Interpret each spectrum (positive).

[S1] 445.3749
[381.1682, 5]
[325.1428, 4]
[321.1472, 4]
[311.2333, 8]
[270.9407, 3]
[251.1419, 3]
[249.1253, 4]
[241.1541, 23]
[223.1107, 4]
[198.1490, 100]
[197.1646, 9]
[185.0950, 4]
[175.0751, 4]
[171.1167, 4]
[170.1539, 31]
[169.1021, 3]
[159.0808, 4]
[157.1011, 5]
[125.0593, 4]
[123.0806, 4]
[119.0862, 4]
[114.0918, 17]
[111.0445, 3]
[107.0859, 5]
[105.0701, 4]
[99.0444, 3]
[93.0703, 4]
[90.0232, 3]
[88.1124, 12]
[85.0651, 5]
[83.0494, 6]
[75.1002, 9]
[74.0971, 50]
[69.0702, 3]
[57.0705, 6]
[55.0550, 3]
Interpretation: Fragments with one fitting formula: 170.1539 C10H20NO+, 157.1011 C12H13+, 114.0918 C6H12NO+, 107.0859 C8H11+, 88.1124 C5H14N+, 83.0494 C5H7O+, 74.0971 C4H12N+, 57.0705 C4H9+. Eluted at 309 s.

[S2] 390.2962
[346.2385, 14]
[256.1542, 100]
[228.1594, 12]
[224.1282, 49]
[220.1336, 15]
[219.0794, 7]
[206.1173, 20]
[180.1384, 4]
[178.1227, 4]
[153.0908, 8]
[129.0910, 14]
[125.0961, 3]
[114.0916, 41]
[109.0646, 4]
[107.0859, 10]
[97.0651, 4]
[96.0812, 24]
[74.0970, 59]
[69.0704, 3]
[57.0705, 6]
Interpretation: Fragments with one fitting formula: 129.0910 C7H13O2+, 114.0916 C6H12NO+, 107.0859 C8H11+, 96.0812 C6H10N+, 74.0970 C4H12N+, 57.0705 C4H9+. Eluted at 241 s.

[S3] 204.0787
[204.0777, 81] C9H15ClNO2+ precursor
[176.1072, 17]
[176.0827, 14]
[162.0315, 69] C6H9ClNO2+ loss of C3H6
[160.0869, 11]
[158.1048, 12]
[144.0207, 9] C6H7ClNO+ loss of C3H8O
[116.0263, 43] C5H7ClN+ loss of C4H8O2
[105.0705, 5] C8H9+ loss of CH6ClNO2
[100.0397, 100] C4H6NO2+
[72.0448, 14] C3H6NO+
[69.0706, 70] C5H9+
[68.9659, 5]
Interpretation: Ion formula probably C9H15ClNO2+. Confidence 0.64. Eluted at 249 s.
Ranked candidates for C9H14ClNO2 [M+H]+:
  1-(5-chloropentyl)pyrrolidine-2,5-dione, O=C1CCC(=O)N1CCCCCCl 0.34
  something else 0.66

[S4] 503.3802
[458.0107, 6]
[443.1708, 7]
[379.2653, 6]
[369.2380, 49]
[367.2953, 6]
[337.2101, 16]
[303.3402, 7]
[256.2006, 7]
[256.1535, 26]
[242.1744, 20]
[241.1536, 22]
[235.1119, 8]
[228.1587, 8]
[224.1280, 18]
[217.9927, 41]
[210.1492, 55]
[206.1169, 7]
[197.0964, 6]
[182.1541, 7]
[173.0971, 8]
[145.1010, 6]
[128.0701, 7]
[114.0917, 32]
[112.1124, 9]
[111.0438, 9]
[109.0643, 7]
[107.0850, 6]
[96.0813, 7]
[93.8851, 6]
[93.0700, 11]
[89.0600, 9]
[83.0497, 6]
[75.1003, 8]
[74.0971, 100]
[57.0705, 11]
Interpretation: Fragments with one fitting formula: 114.0917 C6H12NO+, 112.1124 C7H14N+, 96.0813 C6H10N+, 93.0700 C7H9+, 89.0600 C4H9O2+, 83.0497 C5H7O+, 74.0971 C4H12N+. Eluted at 274 s.

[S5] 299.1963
[271.1310, 4]
[253.1215, 8]
[238.1713, 5]
[238.1437, 100] C13H20NO3+ loss of C2H7NO
[225.1272, 8]
[225.0914, 5]
[219.2411, 11]
[211.1117, 6]
[210.1490, 51] C12H20NO2+ loss of C3H7NO2
[197.0961, 4]
[193.0860, 6]
[191.1070, 5] C12H15O2+
[189.0915, 5] C12H13O2+
[185.0957, 4] C13H13O+
[175.0752, 6]
[173.0955, 4]
[169.1007, 5] C13H13+
[167.0857, 5] C13H11+
[165.0912, 5] C10H13O2+
[161.0960, 7] C11H13O+
[159.0801, 4] C11H11O+
[149.0959, 5] C10H13O+
[147.0804, 6] C10H11O+
[133.1008, 4] C10H13+
[128.1073, 17] C7H14NO+
[119.0859, 6] C9H11+
[111.0807, 15] C7H11O+
[111.0446, 4] C6H7O2+
[110.0965, 10] C7H12N+
[107.0857, 4] C8H11+
[105.0700, 5] C8H9+
[93.0701, 7] C7H9+
[83.0498, 5] C5H7O+
[81.0703, 4] C6H9+
[69.0341, 4]
[67.0548, 9] C5H7+
Interpretation: Ion C15H27N2O4+, likely [M+H]+ of C15H26N2O4; structure open. This scan alone may not settle the call. Confidence 0.79. Eluted at 228 s.

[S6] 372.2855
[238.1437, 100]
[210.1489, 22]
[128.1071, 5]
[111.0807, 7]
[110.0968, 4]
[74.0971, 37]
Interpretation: Ion formula probably C19H38N3O4+. This scan alone may not settle the call. Much of the strong signal is not assigned to this ion. Eluted at 227 s.

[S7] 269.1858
[269.1866, 8] C14H25N2O3+ precursor
[240.1590, 8]
[237.1596, 8] C13H21N2O2+ loss of CH4O
[223.1117, 7]
[210.1486, 17] C12H20NO2+ loss of C2H5NO
[209.1327, 7]
[208.1331, 8] C12H18NO2+ loss of C2H7NO
[205.1221, 6] C13H17O2+ loss of CH8N2O
[205.0857, 6]
[195.1173, 8]
[191.0703, 6]
[182.1538, 8] C11H20NO+ loss of C3H5NO2
[181.1012, 7]
[177.0907, 8] C11H13O2+ loss of C3H12N2O
[163.1119, 7] C11H15O+
[163.0753, 7]
[142.1227, 74] C8H16NO+
[135.0802, 7] C9H11O+
[128.0709, 17] C6H10NO2+
[125.0962, 12] C8H13O+
[123.0805, 7] C8H11O+
[121.1010, 6] C9H13+
[121.0653, 6] C8H9O+
[119.0858, 6] C9H11+
[111.0442, 13] C6H7O2+
[110.0967, 100] C7H12N+
[107.0857, 6] C8H11+
[100.1124, 59] C6H14N+
[100.0761, 8] C5H10NO+
[98.0967, 15] C6H12N+
[93.0703, 9] C7H9+
[83.0861, 21] C6H11+
[83.0497, 6] C5H7O+
[72.0450, 31] C3H6NO+
[60.0451, 12] C2H6NO+
[55.0549, 12] C4H7+
Interpretation: Ion formula probably C14H25N2O3+. This scan alone may not settle the call. Confidence 0.74. Eluted at 251 s.

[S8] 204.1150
[204.1157, 100] C10H19ClNO+ precursor
[176.1077, 2]
[168.1384, 3] C10H18NO+ loss of HCl
[160.0877, 6]
[158.1051, 2]
[105.0467, 10] C5H10Cl+ loss of C5H9NO
[100.0765, 3] C5H10NO+
[69.0705, 50] C5H9+
Interpretation: Ion formula probably C10H19ClNO+. Possibly formed in the source. Confidence 0.81. Eluted at 242 s.

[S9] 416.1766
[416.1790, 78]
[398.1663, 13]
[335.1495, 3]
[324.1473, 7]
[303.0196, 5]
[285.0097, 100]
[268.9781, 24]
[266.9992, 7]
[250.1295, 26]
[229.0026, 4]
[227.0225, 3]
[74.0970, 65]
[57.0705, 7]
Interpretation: Reads as siloxane background ion. Confidence 0.95. Eluted at 278 s.

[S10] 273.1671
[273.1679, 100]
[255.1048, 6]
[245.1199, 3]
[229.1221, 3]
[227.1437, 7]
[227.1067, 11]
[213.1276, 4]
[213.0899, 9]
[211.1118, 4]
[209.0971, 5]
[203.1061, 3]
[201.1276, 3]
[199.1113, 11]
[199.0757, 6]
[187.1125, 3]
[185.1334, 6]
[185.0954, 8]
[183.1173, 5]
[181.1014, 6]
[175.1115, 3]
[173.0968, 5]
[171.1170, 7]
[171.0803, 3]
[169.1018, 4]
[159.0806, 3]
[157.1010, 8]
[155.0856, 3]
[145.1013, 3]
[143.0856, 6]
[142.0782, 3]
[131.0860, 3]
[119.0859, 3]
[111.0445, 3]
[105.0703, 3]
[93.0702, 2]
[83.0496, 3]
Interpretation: Ion formula probably C12H26NaO5+. Another ion of the same compound would help confirm this. Eluted at 231 s.

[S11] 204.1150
[204.1159, 100] C10H19ClNO+ precursor
[168.1379, 3] C10H18NO+ loss of HCl
[159.0799, 3]
[136.0759, 2]
[105.0468, 12] C5H10Cl+ loss of C5H9NO
[100.0757, 3] C5H10NO+
[69.0705, 54] C5H9+
[57.0705, 2]
Interpretation: Ion formula probably C10H19ClNO+. Possibly formed in the source. Confidence 0.81. Eluted at 281 s.

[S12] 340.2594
[241.1554, 6] C12H21N2O3+ loss of C6H13N
[224.1277, 4]
[220.0363, 4]
[198.1489, 100] C11H20NO2+
[197.1648, 14] C11H21N2O+
[170.1539, 66] C10H20NO+
[114.0916, 31] C6H12NO+
[96.0811, 5] C6H10N+
[88.1125, 21] C5H14N+
[85.0653, 5] C5H9O+
[74.0970, 21] C4H12N+
[71.0861, 6] C5H11+
[69.0705, 5] C5H9+
[57.0704, 3]
Interpretation: Ion formula probably C18H34N3O3+. Confidence 0.78. Eluted at 309 s.

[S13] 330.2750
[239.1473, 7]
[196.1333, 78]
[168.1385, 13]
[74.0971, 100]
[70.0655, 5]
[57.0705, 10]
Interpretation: Fragments with one fitting formula: 168.1385 C10H18NO+, 74.0971 C4H12N+, 57.0705 C4H9+. Tentative formulas, best first: C17H36N3O3+, score 0.30. Eluted at 237 s.

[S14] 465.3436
[465.3437, 69] C25H45N4O4+ precursor
[447.3319, 10]
[401.1606, 10]
[338.2783, 13]
[313.1080, 8]
[267.1360, 8]
[249.1265, 8]
[241.1214, 9]
[227.1082, 8] C15H15O2+
[219.8867, 28]
[210.1494, 36] C12H20NO2+
[209.1643, 14]
[201.0904, 11] C11H11N3O+•
[187.1112, 10]
[182.1534, 20]
[175.0757, 8] C11H11O2+
[171.1169, 9] C13H15+
[161.0961, 10] C11H13O+
[159.0800, 9] C11H11O+
[157.1015, 9] C12H13+
[147.0802, 9] C10H11O+
[143.0852, 8] C11H11+
[135.0802, 9] C9H11O+
[121.1007, 11] C9H13+
[121.0647, 8] C8H9O+
[119.0860, 8] C9H11+
[112.1123, 100] C7H14N+
[111.0443, 12] C6H7O2+
[109.0652, 10] C7H9O+
[107.0857, 9] C8H11+
[100.1127, 36] C6H14N+
[95.0858, 9] C7H11+
[95.0492, 12] C6H7O+
[75.1003, 10]
[74.0971, 80] C4H12N+
[58.0658, 10] C3H8N+
Interpretation: Ion formula C25H45N4O4+; adduct and structure open. This scan alone may not settle the call. Confidence 0.95. Eluted at 295 s.

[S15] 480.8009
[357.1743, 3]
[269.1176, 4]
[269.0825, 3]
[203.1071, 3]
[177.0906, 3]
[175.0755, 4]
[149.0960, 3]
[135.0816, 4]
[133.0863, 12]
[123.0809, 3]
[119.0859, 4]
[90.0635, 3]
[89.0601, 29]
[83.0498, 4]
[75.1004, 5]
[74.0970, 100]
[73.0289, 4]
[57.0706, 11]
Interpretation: Fragments with one fitting formula: 133.0863 C6H13O3+, 89.0601 C4H9O2+, 74.0970 C4H12N+. Eluted at 291 s.

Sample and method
Source given for the study: environmental samples
Mass spectrometer: Q Exactive
This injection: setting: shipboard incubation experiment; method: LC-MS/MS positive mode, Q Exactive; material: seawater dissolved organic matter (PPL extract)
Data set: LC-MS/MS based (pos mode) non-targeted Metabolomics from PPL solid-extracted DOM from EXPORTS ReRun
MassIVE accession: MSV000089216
